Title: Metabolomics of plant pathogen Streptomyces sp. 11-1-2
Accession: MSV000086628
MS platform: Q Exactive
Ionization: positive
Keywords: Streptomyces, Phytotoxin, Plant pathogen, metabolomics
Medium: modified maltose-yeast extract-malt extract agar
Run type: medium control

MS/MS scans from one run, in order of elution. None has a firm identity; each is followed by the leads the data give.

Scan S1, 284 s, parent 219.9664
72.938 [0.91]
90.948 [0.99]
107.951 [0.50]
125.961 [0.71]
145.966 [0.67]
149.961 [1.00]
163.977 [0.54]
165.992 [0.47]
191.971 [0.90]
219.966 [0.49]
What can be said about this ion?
Reads as inorganic or metal-containing ion.

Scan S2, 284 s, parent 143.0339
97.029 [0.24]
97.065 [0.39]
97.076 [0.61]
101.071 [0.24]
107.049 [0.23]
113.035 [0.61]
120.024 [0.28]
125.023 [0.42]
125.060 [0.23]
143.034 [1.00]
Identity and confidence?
Likely formula C6H6O4 ([M+H]+, ion C6H7O4+).

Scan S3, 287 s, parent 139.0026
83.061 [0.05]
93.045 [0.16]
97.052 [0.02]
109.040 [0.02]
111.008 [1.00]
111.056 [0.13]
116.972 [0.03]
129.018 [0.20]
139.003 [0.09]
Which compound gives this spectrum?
Best ion formula, uncertain: C6H3O4+. May be an in-source fragment.
Peak assignments: 111.008 C5H3O3+ (CO lost) | 139.003 precursor

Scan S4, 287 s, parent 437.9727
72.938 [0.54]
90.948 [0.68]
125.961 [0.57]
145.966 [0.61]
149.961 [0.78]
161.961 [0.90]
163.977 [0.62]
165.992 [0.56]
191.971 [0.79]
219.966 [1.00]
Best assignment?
Reads as inorganic or metal-containing ion.

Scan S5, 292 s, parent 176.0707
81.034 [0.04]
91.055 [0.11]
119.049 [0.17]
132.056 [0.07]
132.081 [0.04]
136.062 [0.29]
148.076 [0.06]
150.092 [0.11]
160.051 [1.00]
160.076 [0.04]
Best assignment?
Ion formula C10H10NO2+; adduct and structure open. A better scan would help confirm this.

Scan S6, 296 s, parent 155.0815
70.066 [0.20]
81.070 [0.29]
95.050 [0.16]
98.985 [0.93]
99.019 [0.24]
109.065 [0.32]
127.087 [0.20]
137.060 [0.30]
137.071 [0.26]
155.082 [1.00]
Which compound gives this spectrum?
Likely formula C7H10N2O2 ([M+H]+, ion C7H11N2O2+).
Peak assignments: 70.066 C4H8N+ (C3H3NO2 lost) | 81.070 C6H9+ (CH2N2O2 lost) | 95.050 C6H7O+ (CH4N2O lost) | 99.019 C3H3N2O2+ (C4H8 lost) | 127.087 C6H11N2O+ (CO lost) | 137.071 C7H9N2O+ (H2O lost) | 155.082 precursor

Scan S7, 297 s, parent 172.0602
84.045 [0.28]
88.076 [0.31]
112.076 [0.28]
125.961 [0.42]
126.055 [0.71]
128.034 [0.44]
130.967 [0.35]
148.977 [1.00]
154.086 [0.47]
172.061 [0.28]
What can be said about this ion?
Ion formula C7H10NO4+; adduct and structure open.
Peak assignments: 84.045 C4H6NO+ (C3H4O3 lost) | 88.076 C4H10NO+ (C3O3 lost) | 126.055 C6H8NO2+ (CH2O2 lost) | 128.034 C5H6NO3+ (C2H4O lost) | 172.061 precursor

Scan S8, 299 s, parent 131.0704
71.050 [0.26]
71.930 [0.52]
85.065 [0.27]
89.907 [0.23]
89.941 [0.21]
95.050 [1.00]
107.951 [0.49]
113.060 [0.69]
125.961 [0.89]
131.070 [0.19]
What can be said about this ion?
Likely formula C6H10O3 ([M+H]+, ion C6H11O3+).

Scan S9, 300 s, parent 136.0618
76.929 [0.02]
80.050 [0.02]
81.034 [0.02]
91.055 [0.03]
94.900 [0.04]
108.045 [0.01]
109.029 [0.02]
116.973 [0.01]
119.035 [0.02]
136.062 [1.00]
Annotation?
Ion formula C5H6N5+; adduct and structure open.

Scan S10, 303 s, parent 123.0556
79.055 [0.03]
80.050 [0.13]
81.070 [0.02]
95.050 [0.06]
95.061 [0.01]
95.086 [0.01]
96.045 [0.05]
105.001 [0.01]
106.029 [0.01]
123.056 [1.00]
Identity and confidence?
Tentatively Nicotinamide, NC(=O)c1cccnc1 or a related isomer (C6H6N2O, [M+H]+).
Peak assignments: 80.050 C5H6N+ (HNCO lost) | 95.061 C5H7N2+ (CO lost) | 96.045 C5H6NO+ (HCN lost) | 106.029 C6H4NO+ (NH3 lost) | 123.056 precursor
Structure candidates for C6H6N2O [M+H]+, most likely first: Nicotinamide, NC(=O)c1cccnc1 0.40 | none of these 0.60

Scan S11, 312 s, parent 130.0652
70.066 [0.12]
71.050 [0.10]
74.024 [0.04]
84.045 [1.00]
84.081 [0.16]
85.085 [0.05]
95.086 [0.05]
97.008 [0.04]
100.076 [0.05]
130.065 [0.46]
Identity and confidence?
Ion formula C9H8N+; adduct and structure open. May be an in-source fragment. Some main peaks are unassigned, so the spectrum may be mixed.

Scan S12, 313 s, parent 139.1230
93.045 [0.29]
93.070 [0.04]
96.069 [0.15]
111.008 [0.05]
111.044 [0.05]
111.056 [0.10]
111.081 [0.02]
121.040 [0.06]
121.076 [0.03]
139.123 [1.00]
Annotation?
Likely formula C8H14N2 ([M+H]+, ion C8H15N2+).

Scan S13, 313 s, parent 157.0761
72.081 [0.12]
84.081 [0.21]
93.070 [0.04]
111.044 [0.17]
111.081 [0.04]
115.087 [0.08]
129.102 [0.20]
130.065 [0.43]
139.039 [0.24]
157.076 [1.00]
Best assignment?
Likely formula C10H8N2 ([M+H]+, ion C10H9N2+).

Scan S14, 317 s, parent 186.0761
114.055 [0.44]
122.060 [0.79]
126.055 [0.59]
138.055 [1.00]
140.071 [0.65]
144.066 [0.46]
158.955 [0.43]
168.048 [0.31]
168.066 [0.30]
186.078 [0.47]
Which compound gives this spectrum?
Ion formula C8H12NO4+; adduct and structure open. A better scan would help confirm this.
Peak assignments: 114.055 C5H8NO2+ (C3H4O2 lost) | 122.060 C7H8NO+ (CH2O2 + H2O lost) | 126.055 C6H8NO2+ (C2H4O2 lost) | 138.055 C7H8NO2+ (CH4O2 lost) | 140.071 C7H10NO2+ (CH2O2 lost) | 144.066 C6H10NO3+ (C2H2O lost) | 168.066 C8H10NO3+ (H2O lost) | 186.078 precursor

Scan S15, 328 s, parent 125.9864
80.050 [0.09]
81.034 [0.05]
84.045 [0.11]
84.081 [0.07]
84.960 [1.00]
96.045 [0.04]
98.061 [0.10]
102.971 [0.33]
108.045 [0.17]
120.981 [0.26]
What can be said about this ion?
Probably not a sample metabolite as such: calcium adduct ion, CaC3H4NO2+.

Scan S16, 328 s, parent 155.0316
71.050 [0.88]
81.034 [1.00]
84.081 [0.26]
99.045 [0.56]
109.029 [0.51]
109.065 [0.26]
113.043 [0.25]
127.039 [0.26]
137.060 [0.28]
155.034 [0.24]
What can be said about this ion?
By mass alone: 99.045 C5H7O2+.

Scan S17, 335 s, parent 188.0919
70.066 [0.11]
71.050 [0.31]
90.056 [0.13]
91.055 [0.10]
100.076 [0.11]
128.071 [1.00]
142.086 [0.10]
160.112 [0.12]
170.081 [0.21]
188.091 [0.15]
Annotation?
Likely formula C8H13NO4 ([M+H]+, ion C8H14NO4+).
Peak assignments: 70.066 C4H8N+ | 71.050 C4H7O+ | 90.056 C3H8NO2+ (C5H6O2 lost) | 91.055 C7H7+ (CH7NO4 lost) | 100.076 C5H10NO+ (C3H4O3 lost) | 128.071 C6H10NO2+ (C2H4O2 lost) | 142.086 C7H12NO2+ (CH2O2 lost) | 170.081 C8H12NO3+ (H2O lost) | 188.091 precursor

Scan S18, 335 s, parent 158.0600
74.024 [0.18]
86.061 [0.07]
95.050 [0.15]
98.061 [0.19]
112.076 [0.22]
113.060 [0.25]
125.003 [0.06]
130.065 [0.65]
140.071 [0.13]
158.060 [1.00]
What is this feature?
Best ion formula, uncertain: C10H8NO+.

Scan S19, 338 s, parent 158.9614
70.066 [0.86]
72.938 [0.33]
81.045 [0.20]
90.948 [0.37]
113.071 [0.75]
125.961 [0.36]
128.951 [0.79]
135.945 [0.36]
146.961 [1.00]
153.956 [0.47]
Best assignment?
Mass differences fit CH2O to 128.951.

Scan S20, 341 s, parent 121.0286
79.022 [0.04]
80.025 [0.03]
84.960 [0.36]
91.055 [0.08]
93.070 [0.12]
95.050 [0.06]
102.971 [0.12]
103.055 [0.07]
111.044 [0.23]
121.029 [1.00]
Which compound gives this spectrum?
Best ion formula, uncertain: C7H5O2+. This ion alone may not settle the call.

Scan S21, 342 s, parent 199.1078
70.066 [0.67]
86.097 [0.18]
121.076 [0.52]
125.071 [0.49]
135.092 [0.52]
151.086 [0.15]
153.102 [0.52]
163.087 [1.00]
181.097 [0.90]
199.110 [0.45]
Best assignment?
Mass differences fit H2O to 181.097, 2 H2O to 163.087, CH2O2 to 153.102, C5H7NO3 to 70.066. By mass alone: 153.102 C8H13N2O+, 135.092 C8H11N2+, 125.071 C6H9N2O+, 121.076 C7H9N2+, 86.097 C5H12N+.

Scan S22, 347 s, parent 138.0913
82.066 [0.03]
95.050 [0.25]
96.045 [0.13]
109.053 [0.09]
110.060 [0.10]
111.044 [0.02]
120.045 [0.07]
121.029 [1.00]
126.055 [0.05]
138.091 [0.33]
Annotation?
Likely formula C8H11NO ([M+H]+, ion C8H12NO+).

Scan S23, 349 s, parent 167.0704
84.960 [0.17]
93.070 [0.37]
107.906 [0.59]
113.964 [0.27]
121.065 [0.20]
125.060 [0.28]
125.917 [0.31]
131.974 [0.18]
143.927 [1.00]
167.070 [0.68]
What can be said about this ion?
Likely formula C9H10O3 ([M+H]+, ion C9H11O3+). Some main peaks are unassigned, so the spectrum may be mixed.

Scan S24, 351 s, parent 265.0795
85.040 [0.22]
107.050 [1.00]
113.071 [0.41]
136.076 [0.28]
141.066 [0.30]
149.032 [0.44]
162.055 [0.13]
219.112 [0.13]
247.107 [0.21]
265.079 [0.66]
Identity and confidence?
Likely Thymidine, Cc1cn(C2CC(O)C(CO)O2)c(=O)[nH]c1=O or a close isomer (C10H14N2O5, [M+Na]+).
Peak assignments: 85.040 C3H5N2O+ | 107.050 C7H7O+ | 113.071 C5H9N2O+ | 136.076 C8H10NO+ | 141.066 C6H9N2O2+ | 149.032 C5H6N2NaO2+ | 162.055 C9H8NO2+ | 265.079 precursor
Structure candidates for C10H14N2O5 [M+Na]+, most likely first: Thymidine, Cc1cn(C2CC(O)C(CO)O2)c(=O)[nH]c1=O 0.37 | Cc1cn(C2OCC(O)C2CO)c(=O)nc1O 0.03 | none of these 0.60

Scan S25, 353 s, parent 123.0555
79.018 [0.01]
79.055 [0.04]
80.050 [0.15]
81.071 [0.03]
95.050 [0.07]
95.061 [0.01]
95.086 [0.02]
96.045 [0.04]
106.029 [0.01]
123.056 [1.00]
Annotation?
Tentatively Nicotinamide, NC(=O)c1cccnc1 or a related isomer (C6H6N2O, [M+H]+).
Peak assignments: 79.018 C5H3O+ (CH4N2 lost) | 80.050 C5H6N+ (HNCO lost) | 95.061 C5H7N2+ (CO lost) | 96.045 C5H6NO+ (HCN lost) | 106.029 C6H4NO+ (NH3 lost) | 123.056 precursor
Structure candidates for C6H6N2O [M+H]+, most likely first: Nicotinamide, NC(=O)c1cccnc1 0.40 | none of these 0.60

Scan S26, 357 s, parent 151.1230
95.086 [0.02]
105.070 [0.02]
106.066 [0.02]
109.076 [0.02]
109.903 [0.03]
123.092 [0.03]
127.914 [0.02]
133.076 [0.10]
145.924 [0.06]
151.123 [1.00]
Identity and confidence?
Best ion formula, uncertain: C9H15N2+. This spectrum alone may not be enough to confirm it.

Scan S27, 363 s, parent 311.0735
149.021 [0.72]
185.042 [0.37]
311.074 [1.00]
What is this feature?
Tentatively Cc1occc(=O)c1OC1OC(CO)C(O)C(O)C1O or a related isomer (C12H16O8, [M+Na]+).
Peak assignments: 149.021 C6H6NaO3+ | 185.042 C6H10NaO5+ | 311.074 precursor
Structure candidates for C12H16O8 [M+Na]+, most likely first: Glucosylisomaltol, CC(=O)c1occc1OC1OC(CO)C(O)C(O)C1O 0.28 | Cc1occc(=O)c1OC1OC(CO)C(O)C(O)C1O 0.15 | CC(=O)c1cc(OC2OC(CO)C(O)C(O)C2O)co1 0.10 | 4-(beta-d-glucopyranosyloxy)-6-methyl-2h-pyran-2-one, Cc1cc(OC2OC(CO)C(O)C(O)C2O)cc(=O)o1 0.08 | none of these 0.39

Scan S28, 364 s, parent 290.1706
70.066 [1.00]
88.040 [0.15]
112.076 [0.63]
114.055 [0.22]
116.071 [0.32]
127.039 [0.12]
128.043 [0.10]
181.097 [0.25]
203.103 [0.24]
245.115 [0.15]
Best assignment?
Best ion formula, uncertain: C12H24N3O5+.
Peak assignments: 70.066 C4H8N+ | 88.040 C3H6NO2+ | 112.076 C6H10NO+ | 114.055 C5H8NO2+ | 116.071 C5H10NO2+ | 127.039 C6H7O3+ | 181.097 C9H13N2O2+ | 203.103 C8H15N2O4+ (C4H9NO lost)

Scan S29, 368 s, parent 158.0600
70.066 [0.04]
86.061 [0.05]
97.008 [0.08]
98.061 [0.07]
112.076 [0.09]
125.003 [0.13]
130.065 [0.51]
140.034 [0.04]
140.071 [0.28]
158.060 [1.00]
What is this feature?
Ion formula C10H8NO+; adduct and structure open. This ion alone may not settle the call.

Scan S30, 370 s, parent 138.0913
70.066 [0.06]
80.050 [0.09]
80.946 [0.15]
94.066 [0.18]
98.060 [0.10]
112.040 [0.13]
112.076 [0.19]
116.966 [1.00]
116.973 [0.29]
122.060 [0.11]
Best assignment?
Ion formula C8H12NO+; adduct and structure open. Some main peaks are unassigned, so the spectrum may be mixed.

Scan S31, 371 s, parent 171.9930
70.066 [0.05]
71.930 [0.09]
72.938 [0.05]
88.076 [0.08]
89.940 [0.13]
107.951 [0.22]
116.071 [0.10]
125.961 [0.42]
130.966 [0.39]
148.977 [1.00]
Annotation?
Reads as inorganic or metal-containing ion.

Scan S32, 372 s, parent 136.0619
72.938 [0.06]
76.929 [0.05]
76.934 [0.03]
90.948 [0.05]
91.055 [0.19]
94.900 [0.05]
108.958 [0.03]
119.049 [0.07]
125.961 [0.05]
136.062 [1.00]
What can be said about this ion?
Best ion formula, uncertain: C5H6N5+.

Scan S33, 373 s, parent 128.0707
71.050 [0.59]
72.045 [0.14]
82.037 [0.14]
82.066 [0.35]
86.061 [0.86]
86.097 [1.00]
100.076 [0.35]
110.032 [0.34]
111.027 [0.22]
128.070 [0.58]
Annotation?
Ion formula C6H10NO2+; adduct and structure open.
Peak assignments: 71.050 C4H7O+ (C2H3NO lost) | 72.045 C3H6NO+ (C3H4O lost) | 82.066 C5H8N+ (CH2O2 lost) | 86.061 C4H8NO+ (C2H2O lost) | 100.076 C5H10NO+ (CO lost) | 128.070 precursor

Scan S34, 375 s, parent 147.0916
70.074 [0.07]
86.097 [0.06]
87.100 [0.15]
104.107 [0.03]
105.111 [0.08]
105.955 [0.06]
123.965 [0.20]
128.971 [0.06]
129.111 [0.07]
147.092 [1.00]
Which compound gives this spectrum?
Best ion formula, uncertain: C9H11N2+.
